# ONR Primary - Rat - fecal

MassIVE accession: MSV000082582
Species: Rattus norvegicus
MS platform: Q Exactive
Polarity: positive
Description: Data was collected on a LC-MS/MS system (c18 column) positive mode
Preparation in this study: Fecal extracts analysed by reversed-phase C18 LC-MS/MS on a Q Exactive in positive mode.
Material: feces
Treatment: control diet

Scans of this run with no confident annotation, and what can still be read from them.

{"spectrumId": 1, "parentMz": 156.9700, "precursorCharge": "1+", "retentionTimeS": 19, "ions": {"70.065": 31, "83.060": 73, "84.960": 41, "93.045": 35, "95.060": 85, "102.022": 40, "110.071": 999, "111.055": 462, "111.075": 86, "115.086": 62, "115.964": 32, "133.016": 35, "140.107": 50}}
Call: Not annotated.

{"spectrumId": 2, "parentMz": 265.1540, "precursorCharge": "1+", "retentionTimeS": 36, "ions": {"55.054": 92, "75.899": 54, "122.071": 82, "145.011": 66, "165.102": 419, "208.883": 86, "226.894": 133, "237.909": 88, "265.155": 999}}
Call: Ion formula probably C14H21N2O3+. Confidence 0.66.
Peak formulas, by exact mass: 265.155: precursor; 165.102: C9H13N2O+; 55.054: C4H7+

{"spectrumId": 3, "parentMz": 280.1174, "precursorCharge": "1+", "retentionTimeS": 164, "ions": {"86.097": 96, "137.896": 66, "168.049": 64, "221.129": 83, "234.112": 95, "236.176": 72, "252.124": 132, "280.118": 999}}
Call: Ion formula probably C14H18NO5+.
